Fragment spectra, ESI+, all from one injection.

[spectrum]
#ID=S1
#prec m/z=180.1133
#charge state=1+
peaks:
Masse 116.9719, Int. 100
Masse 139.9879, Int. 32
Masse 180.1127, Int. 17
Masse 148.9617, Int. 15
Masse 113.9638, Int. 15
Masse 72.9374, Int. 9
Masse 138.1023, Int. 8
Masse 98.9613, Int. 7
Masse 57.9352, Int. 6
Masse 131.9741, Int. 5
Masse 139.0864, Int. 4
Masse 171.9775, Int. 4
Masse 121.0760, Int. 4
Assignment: Ion formula probably C9H14N3O+. A better scan would help confirm this. Much of the strong signal is not assigned to this ion. RT = 342 s

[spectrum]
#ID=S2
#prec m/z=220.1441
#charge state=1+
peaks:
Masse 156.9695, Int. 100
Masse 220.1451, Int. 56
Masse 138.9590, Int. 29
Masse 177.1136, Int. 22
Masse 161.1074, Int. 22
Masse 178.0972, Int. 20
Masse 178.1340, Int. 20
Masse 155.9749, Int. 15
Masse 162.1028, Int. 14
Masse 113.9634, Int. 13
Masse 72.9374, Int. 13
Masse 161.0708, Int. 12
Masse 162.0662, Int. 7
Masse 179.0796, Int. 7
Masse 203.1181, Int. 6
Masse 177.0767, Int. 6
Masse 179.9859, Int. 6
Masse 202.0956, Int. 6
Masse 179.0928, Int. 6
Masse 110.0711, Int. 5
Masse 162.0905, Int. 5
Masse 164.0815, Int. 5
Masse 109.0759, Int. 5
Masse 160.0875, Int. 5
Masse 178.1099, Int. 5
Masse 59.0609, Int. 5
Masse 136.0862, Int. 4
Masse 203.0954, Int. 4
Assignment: Ion formula probably C12H18N3O+. Another ion of the same compound would help confirm this. RT = 345 s

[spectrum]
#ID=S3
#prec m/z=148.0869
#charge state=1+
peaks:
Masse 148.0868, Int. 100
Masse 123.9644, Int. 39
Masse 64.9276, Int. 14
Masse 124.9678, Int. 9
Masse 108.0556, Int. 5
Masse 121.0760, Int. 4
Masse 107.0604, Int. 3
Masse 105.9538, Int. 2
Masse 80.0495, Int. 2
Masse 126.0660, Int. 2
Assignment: Likely formula C8H9N3 ([M+H]+, ion C8H10N3+). RT = 333 s

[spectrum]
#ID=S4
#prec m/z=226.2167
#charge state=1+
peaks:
Masse 226.2165, Int. 100 = C14H28NO+ (precursor)
Masse 90.9767, Int. 100
Masse 184.2060, Int. 69 = C12H26N+ (C2H2O lost)
Masse 97.1011, Int. 32 = C7H13+ (C7H15NO lost)
Masse 69.0701, Int. 31 = C5H9+ (C9H19NO lost)
Masse 83.0856, Int. 31 = C6H11+ (C8H17NO lost)
Masse 60.0448, Int. 28 = C2H6NO+ (C12H22 lost)
Masse 111.1167, Int. 19 = C8H15+ (C6H13NO lost)
Masse 184.8887, Int. 9
Masse 100.1123, Int. 8 = C6H14N+ (C8H14O lost)
Masse 55.0547, Int. 8 = C4H7+ (C10H21NO lost)
Masse 167.1431, Int. 6 = C11H19O+ (C3H9N lost)
Masse 180.1744, Int. 6 = C12H22N+ (C2H6O lost)
Masse 57.0704, Int. 5 = C4H9+ (C10H19NO lost)
Masse 91.0539, Int. 5 = C7H7+ (C7H21NO lost)
Masse 71.0858, Int. 4 = C5H11+ (C9H17NO lost)
Masse 86.0963, Int. 4 = C5H12N+ (C9H16O lost)
Masse 158.9649, Int. 4
Masse 128.1434, Int. 4 = C8H18N+ (C6H10O lost)
Masse 81.0699, Int. 4
Assignment: Ion formula probably C14H28NO+. RT = 345 s

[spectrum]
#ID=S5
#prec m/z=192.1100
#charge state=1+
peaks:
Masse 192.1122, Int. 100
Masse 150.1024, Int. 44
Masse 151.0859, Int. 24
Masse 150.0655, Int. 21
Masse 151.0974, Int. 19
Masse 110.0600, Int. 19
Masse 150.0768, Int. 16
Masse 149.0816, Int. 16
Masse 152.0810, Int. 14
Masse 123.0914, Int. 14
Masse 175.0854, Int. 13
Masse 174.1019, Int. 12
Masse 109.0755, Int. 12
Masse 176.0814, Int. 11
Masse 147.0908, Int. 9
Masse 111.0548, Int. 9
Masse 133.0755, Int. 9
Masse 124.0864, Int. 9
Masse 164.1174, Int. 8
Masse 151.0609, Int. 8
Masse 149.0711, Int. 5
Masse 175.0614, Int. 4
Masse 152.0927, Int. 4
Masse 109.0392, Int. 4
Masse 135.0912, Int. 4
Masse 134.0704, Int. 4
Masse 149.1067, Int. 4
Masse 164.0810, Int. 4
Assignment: Unknown. RT = 343 s

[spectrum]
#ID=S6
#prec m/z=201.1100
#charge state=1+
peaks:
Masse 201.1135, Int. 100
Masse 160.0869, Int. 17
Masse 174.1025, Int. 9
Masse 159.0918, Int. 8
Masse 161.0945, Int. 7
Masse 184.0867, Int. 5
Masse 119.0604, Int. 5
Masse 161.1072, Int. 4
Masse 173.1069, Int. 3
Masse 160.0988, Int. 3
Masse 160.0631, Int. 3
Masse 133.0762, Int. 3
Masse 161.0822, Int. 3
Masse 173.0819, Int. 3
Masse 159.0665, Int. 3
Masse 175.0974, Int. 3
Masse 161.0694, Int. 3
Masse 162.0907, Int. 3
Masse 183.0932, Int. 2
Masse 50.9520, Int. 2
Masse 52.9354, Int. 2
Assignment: Unknown. RT = 345 s

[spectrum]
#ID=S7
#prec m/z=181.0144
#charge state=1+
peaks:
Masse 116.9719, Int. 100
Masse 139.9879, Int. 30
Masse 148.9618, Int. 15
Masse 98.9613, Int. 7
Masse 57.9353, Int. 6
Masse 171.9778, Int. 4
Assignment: Likely inorganic or metal-containing ion. RT = 327 s

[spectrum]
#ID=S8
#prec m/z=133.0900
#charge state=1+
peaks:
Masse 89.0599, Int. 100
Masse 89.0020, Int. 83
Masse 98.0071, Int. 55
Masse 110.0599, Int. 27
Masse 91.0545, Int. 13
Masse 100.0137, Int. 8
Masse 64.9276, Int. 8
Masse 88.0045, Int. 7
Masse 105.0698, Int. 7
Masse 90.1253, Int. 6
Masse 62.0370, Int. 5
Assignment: Unknown. RT = 340 s

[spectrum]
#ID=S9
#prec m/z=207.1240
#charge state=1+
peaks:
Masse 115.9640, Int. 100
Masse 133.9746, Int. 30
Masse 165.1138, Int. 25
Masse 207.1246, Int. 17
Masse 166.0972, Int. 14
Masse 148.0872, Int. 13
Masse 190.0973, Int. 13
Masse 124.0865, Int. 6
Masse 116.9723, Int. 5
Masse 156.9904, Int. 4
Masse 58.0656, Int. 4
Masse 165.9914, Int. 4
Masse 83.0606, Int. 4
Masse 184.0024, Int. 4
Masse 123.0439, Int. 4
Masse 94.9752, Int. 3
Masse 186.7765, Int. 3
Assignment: Ion formula C10H15N4O+; adduct and structure open. A better scan would help confirm this. Much of the strong signal is not assigned to this ion. RT = 339 s

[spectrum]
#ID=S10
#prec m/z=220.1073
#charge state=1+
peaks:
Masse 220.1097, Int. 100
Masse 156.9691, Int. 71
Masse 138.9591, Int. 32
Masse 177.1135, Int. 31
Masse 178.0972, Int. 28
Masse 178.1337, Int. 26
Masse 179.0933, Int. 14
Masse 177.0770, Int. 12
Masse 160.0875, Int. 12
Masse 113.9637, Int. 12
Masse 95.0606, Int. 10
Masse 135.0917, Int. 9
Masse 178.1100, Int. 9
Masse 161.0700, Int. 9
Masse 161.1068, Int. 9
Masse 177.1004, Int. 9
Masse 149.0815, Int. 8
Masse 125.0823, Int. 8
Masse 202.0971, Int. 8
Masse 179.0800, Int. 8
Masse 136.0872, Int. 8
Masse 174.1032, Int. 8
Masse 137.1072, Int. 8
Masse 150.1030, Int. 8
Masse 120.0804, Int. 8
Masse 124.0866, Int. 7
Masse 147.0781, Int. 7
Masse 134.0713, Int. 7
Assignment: Losses from the precursor: H2O to 202.0971, C2H2O to 178.0972, CH2O2 to 174.1032, C2H4O2 to 160.0875. RT = 344 s

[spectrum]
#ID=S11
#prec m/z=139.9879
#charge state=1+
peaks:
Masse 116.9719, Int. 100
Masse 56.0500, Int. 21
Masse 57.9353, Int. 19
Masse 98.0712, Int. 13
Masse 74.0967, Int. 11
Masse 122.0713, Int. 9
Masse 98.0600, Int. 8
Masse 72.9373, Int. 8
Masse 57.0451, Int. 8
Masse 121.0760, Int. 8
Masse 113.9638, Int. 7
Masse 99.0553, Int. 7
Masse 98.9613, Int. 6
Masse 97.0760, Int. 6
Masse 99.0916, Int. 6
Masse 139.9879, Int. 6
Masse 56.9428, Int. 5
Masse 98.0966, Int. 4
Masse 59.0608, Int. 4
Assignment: Likely nickel adduct ion: NiC4H6N2+. RT = 342 s

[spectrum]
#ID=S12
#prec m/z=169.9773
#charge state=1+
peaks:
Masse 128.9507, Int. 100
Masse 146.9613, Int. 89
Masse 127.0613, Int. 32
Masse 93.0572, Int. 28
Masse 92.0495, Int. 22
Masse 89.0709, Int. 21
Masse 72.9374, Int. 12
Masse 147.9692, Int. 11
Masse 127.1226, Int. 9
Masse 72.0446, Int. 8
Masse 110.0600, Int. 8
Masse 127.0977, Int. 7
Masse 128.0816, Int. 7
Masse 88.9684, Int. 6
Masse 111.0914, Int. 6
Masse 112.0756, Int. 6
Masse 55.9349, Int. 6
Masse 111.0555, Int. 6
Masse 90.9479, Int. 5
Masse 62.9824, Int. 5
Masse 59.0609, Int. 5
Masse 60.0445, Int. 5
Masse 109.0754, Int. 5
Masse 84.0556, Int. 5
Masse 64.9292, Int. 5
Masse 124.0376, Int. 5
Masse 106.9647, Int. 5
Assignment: Likely inorganic or metal-containing ion. RT = 343 s

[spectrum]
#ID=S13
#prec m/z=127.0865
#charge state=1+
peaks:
Masse 127.0866, Int. 100 = C6H11N2O+ (precursor)
Masse 59.0608, Int. 74 = C2H7N2+ (C4H4O lost)
Masse 85.0761, Int. 64 = C4H9N2+ (C2H2O lost)
Masse 86.0349, Int. 27
Masse 69.0338, Int. 26 = C4H5O+ (C2H6N2 lost)
Masse 58.0656, Int. 25 = C3H8N+ (C3H3NO lost)
Masse 99.0917, Int. 21 = C5H11N2+ (CO lost)
Masse 86.0601, Int. 14 = C4H8NO+ (C2H3N lost)
Masse 85.0397, Int. 14 = C3H5N2O+ (C3H6 lost)
Masse 60.0448, Int. 14 = C2H6NO+ (C4H5N lost)
Masse 69.0702, Int. 11 = C5H9+ (CH2N2O lost)
Masse 85.0474, Int. 9
Masse 86.0965, Int. 8
Masse 68.0498, Int. 8 = C4H6N+ (C2H5NO lost)
Masse 84.0445, Int. 8 = C4H6NO+ (C2H5N lost)
Masse 109.0761, Int. 6 = C6H9N2+ (H2O lost)
Masse 84.0556, Int. 6
Masse 110.0601, Int. 5 = C6H8NO+ (NH3 lost)
Masse 82.0653, Int. 5 = C5H8N+ (CH3NO lost)
Masse 86.0794, Int. 4
Masse 84.0810, Int. 4 = C5H10N+ (HNCO lost)
Masse 83.0603, Int. 3 = C4H7N2+ (C2H4O lost)
Masse 69.0085, Int. 3 = C2HN2O+ (C4H10 lost)
Masse 100.0757, Int. 3 = C5H10NO+ (HCN lost)
Masse 98.0713, Int. 3
Masse 110.0965, Int. 2
Assignment: Likely formula C6H10N2O ([M+H]+, ion C6H11N2O+). RT = 347 s.
Candidates for C6H10N2O [M+H]+, with the chance of each: 0.08 CC=CC(=O)NC(C)=N (in silico); 0.06 2,6-dimethyl-4,5-dihydropyrimidin-4-ol, CC1=NC(C)=NC(O)C1; 0.05 2-methyl-1,4,5,6-tetrahydro-1,3-diazepin-7-one, CC1=NCCCC(=O)N1; 0.05 N-(methyliminomethyl)but-2-enamide, CC=CC(=O)NC=NC; 0.76 not listed

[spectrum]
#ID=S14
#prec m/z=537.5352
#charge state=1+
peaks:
Masse 282.2785, Int. 100 = C18H36NO+
Masse 281.2947, Int. 26 = C18H37N2+
Masse 299.3052, Int. 19 = C18H39N2O+
Masse 283.2824, Int. 8
Assignment: [M+H]+ of C34H68N2O2; a weak lead is N-[2-(hexadecanoylamino)ethyl]hexadecanamide, CCCCCCCCCCCCCCCC(=O)NCCNC(=O)CCCCCCCCCCCCCCC or something close to it. Likely class: Fatty Acyls. RT = 331 s.
Candidates for C34H68N2O2 [M+H]+, with the chance of each: 0.46 N-[2-(hexadecanoylamino)ethyl]hexadecanamide, CCCCCCCCCCCCCCCC(=O)NCCNC(=O)CCCCCCCCCCCCCCC; 0.54 not listed

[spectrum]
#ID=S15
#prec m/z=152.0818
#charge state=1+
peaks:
Masse 152.0818, Int. 100 = C7H10N3O+ (precursor)
Masse 88.0043, Int. 48
Masse 110.0713, Int. 44 = C5H8N3+ (C2H2O lost)
Masse 124.0870, Int. 36 = C6H10N3+ (CO lost)
Masse 97.0096, Int. 30
Masse 111.0670, Int. 22
Masse 111.0552, Int. 14 = C5H7N2O+ (C2H3N lost)
Masse 83.0605, Int. 14 = C4H7N2+ (C3H3NO lost)
Masse 89.0020, Int. 12
Masse 109.0762, Int. 12 = C6H9N2+ (HNCO lost)
Masse 111.0917, Int. 9
Masse 134.0714, Int. 9 = C7H8N3+ (H2O lost)
Masse 100.0141, Int. 7
Masse 69.0450, Int. 5 = C3H5N2+ (C4H5NO lost)
Masse 111.0201, Int. 5
Masse 135.0553, Int. 4 = C7H7N2O+ (NH3 lost)
Masse 68.0497, Int. 4 = C4H6N+ (C3H4N2O lost)
Masse 98.0074, Int. 4
Masse 115.9641, Int. 4
Masse 138.9798, Int. 4
Masse 70.0290, Int. 3 = C3H4NO+ (C4H6N2 lost)
Masse 125.0709, Int. 3 = C6H9N2O+ (HCN lost)
Masse 133.9745, Int. 3
Masse 133.0757, Int. 2
Masse 94.0651, Int. 2 = C6H8N+ (CH2N2O lost)
Masse 112.0186, Int. 2
Masse 70.0654, Int. 2 = C4H8N+ (C3H2N2O lost)
Masse 116.9717, Int. 2
Assignment: Ion formula C7H10N3O+; adduct and structure open. RT = 328 s

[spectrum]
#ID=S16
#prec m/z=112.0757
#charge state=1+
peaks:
Masse 112.0757, Int. 100 = C6H10NO+ (precursor)
Masse 70.0654, Int. 34 = C4H8N+ (C2H2O lost)
Masse 70.0290, Int. 12 = C3H4NO+ (C3H6 lost)
Masse 83.0605, Int. 12
Masse 59.0608, Int. 11
Masse 69.0450, Int. 8
Masse 70.0403, Int. 5
Masse 84.0446, Int. 5 = C4H6NO+ (C2H4 lost)
Masse 71.0494, Int. 4 = C4H7O+ (C2H3N lost)
Masse 94.0651, Int. 3 = C6H8N+ (H2O lost)
Masse 95.0604, Int. 3
Masse 67.0546, Int. 3 = C5H7+ (CH3NO lost)
Masse 68.0497, Int. 2 = C4H6N+ (C2H4O lost)
Masse 84.0559, Int. 2
Masse 55.0183, Int. 2 = C3H3O+ (C3H7N lost)
Masse 96.0445, Int. 2 = C5H6NO+ (CH4 lost)
Masse 72.0447, Int. 2 = C3H6NO+ (C3H4 lost)
Masse 71.0607, Int. 2
Masse 71.0687, Int. 2
Masse 84.0807, Int. 2 = C5H10N+ (CO lost)
Masse 95.0493, Int. 1
Assignment: Likely formula C6H9NO ([M+H]+, ion C6H10NO+). RT = 344 s

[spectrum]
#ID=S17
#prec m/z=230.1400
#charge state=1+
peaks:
Masse 230.1413, Int. 100 = C12H16N5+ (precursor)
Masse 148.0872, Int. 15 = C8H10N3+ (C4H6N2 lost)
Masse 211.1263, Int. 7
Masse 189.1138, Int. 7 = C10H13N4+ (C2H3N lost)
Masse 188.1189, Int. 6 = C11H14N3+ (CH2N2 lost)
Assignment: Ion formula probably C12H16N5+. RT = 341 s

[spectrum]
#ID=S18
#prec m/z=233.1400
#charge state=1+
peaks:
Masse 73.0287, Int. 100
Masse 233.1393, Int. 83 = C12H17N4O+ (precursor)
Masse 188.0921, Int. 55
Masse 191.0931, Int. 41 = C9H11N4O+ (C3H6 lost)
Masse 191.1303, Int. 38
Masse 124.0868, Int. 35 = C6H10N3+ (C6H7NO lost)
Masse 192.1129, Int. 33 = C10H14N3O+ (C2H3N lost)
Masse 174.1024, Int. 29 = C10H12N3+ (C2H5NO lost)
Masse 148.0866, Int. 24 = C8H10N3+ (C4H7NO lost)
Masse 133.0760, Int. 12 = C8H9N2+ (C4H8N2O lost)
Masse 150.0658, Int. 12 = C7H8N3O+ (C5H9N lost)
Masse 149.0825, Int. 12 = C7H9N4+ (C5H8O lost)
Masse 215.0926, Int. 11
Masse 150.1023, Int. 10 = C8H12N3+ (C4H5NO lost)
Masse 174.0653, Int. 10 = C9H8N3O+ (C3H9N lost)
Masse 192.0760, Int. 9
Masse 147.0921, Int. 9 = C9H11N2+ (C3H6N2O lost)
Masse 173.1073, Int. 8 = C11H13N2+ (CH4N2O lost)
Masse 191.1549, Int. 8
Masse 109.0761, Int. 8 = C6H9N2+ (C6H8N2O lost)
Masse 149.1074, Int. 8 = C9H13N2+ (C3H4N2O lost)
Masse 134.0706, Int. 8 = C7H8N3+ (C5H9NO lost)
Masse 175.0853, Int. 8
Masse 175.1223, Int. 8 = C11H15N2+ (CH2N2O lost)
Masse 175.0985, Int. 8 = C9H11N4+ (C3H6O lost)
Masse 190.0965, Int. 8
Masse 229.2455, Int. 7
Masse 149.0708, Int. 7 = C8H9N2O+ (C4H8N2 lost)
Assignment: Ion formula probably C12H17N4O+. A better scan would help confirm this. RT = 347 s

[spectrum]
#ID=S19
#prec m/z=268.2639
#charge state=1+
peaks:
Masse 268.2632, Int. 100 = C17H34NO+ (precursor)
Masse 226.2528, Int. 48 = C15H32N+ (C2H2O lost)
Masse 83.0856, Int. 42 = C6H11+ (C11H23NO lost)
Masse 69.0702, Int. 40 = C5H9+ (C12H25NO lost)
Masse 60.0448, Int. 27 = C2H6NO+
Masse 90.9766, Int. 23
Masse 57.0704, Int. 21 = C4H9+
Masse 97.1012, Int. 19 = C7H13+ (C10H21NO lost)
Masse 111.1168, Int. 14 = C8H15+ (C9H19NO lost)
Masse 55.0547, Int. 14 = C4H7+
Masse 71.0858, Int. 14 = C5H11+ (C12H23NO lost)
Masse 158.9643, Int. 6
Masse 85.1011, Int. 6 = C6H13+ (C11H21NO lost)
Masse 80.9480, Int. 5
Masse 227.0920, Int. 4
Masse 132.9991, Int. 4
Assignment: Ion formula probably C17H34NO+. RT = 347 s

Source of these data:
Acquired on: Q Exactive
Method: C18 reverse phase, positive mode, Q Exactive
Run type: blank
Title: ONR Primary - Stool
